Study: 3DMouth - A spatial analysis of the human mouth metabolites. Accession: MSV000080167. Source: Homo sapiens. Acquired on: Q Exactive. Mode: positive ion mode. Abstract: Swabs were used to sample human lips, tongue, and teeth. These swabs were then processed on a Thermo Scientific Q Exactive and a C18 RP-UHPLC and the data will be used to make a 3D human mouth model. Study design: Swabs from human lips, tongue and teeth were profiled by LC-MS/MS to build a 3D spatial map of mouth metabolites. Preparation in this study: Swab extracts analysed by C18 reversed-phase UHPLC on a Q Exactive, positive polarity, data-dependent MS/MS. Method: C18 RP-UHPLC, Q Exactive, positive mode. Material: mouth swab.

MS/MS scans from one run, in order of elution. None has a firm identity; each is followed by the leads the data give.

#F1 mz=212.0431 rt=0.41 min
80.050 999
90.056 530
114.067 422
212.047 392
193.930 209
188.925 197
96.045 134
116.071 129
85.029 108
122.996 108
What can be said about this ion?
[M+H]+ of C4H10N3O5P; best candidate, uncertain: Phosphocreatine, CN(CC(=O)O)C(=N)NP(=O)(O)O. Class: Carboxylic acids and derivatives. Confidence 0.68.
Structure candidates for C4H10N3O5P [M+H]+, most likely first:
Phosphocreatine, CN(CC(=O)O)C(=N)NP(=O)(O)O (0.68)
something else (0.32)
Peak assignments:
114.067: C4H8N3O+ (H3PO4 lost)

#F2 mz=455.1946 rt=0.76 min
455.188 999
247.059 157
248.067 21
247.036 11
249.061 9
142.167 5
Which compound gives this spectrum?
Ranked ion formulas (unconfirmed): C19H37O8P2+ (91% of fragment height).

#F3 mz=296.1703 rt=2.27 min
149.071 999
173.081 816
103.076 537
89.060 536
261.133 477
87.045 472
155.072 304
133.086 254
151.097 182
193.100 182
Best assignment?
Ion C12H26NO7+, likely [M+NH4]+ of C12H22O7; structure open. Confidence 0.94.
Structure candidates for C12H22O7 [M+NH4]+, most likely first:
O=C(CCCCC(=O)OCCOCCO)OCCO (0.27)
6-[2-[2-(2-hydroxyethoxy)ethoxy]ethoxy]-6-oxohexanoic acid, O=C(O)CCCCC(=O)OCCOCCOCCO (0.12)
something else (0.61)
Peak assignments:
261.133: C12H21O6+ (H2O + NH3 lost)
151.097: C6H15O4+ (C6H11NO3 lost)
103.076: C5H11O2+ (C7H15NO5 lost)
89.060: C4H9O2+
87.045: C4H7O2+

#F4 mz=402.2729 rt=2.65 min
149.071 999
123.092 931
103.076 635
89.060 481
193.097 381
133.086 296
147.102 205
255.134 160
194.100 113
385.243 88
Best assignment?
Small ions: 123.092 C7H11N2+, 103.076 C5H11O2+, 89.060 C4H9O2+.

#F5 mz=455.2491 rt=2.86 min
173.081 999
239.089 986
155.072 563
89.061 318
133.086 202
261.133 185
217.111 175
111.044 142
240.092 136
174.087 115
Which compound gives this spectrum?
Composition C20H39O11+; not identified further. This ion alone may not settle the call.

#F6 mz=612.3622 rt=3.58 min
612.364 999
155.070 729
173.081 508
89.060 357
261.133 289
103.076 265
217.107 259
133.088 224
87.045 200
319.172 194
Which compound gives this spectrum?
Small ions: 103.076 C5H11O2+, 89.060 C4H9O2+, 87.045 C4H7O2+.

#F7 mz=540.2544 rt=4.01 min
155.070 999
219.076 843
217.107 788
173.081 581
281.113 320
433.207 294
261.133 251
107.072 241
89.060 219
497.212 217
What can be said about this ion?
Small ions: 89.060 C4H9O2+. Ranked ion formulas (unconfirmed): C25H38N3O10+ (83% of fragment height).

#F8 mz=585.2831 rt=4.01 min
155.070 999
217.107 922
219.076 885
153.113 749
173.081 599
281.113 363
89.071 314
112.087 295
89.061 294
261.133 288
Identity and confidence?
Small ions: 153.113 C7H13N4+, 89.071 C3H9N2O+.

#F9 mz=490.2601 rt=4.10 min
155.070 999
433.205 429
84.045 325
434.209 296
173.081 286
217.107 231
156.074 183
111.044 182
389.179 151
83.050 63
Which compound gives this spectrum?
Small ions: 84.045 C4H6NO+, 83.050 C5H7O+.

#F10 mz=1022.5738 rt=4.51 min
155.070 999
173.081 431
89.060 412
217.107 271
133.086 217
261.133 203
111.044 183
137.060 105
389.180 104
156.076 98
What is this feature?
Small ions: 89.060 C4H9O2+.

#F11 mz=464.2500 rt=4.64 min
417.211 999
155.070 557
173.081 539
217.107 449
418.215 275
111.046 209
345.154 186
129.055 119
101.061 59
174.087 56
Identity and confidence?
Ranked ion formulas (unconfirmed): C21H38NO10+ (72% of fragment height). The first would be C21H34O10 as [M+NH4]+. Assuming C21H38NO10+: main product ions: 417.211 C20H33O9+, 345.154 C16H25O8+, 217.107 C10H17O5+, 173.081 C8H13O4+, 129.055 C6H9O3+.

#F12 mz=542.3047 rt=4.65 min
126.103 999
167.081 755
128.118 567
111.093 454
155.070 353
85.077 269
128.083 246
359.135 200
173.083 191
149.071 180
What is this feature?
Small ions: 128.118 C6H14N3+, 126.103 C6H12N3+, 85.077 C4H9N2+. Ranked ion formulas (unconfirmed): C30H44N3O4S+ (81% of fragment height).

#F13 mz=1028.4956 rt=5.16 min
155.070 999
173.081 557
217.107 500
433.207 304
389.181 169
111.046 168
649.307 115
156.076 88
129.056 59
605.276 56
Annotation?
Ion C46H78NO24+, likely [M+NH4]+ of C46H74O24; structure open. Confidence 0.80.
Structure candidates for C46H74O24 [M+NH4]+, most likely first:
O=C(O)CCCCC(=O)OCCOCCOC(=O)CCCCC(=O)OCCOCCOC(=O)CCCCC(=O)OCCOCCOC(=O)CCCCC(=O)OCCOCCOC(=O)CCCCC(=O)O (in silico) (0.19)
something else (0.81)
Peak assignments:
649.307: C30H49O15+
433.207: C20H33O10+
389.181: C18H29O9+
217.107: C10H17O5+
173.081: C8H13O4+

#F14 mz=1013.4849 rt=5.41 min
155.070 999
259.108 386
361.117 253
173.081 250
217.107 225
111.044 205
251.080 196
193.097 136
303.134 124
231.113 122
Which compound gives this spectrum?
Small ions: 111.044 C6H7O2+.

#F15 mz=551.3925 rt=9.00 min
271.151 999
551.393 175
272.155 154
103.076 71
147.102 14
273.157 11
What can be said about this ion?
Small ions: 103.076 C5H11O2+. Ranked ion formulas (unconfirmed): C30H56NaO7+ (95% of fragment height).
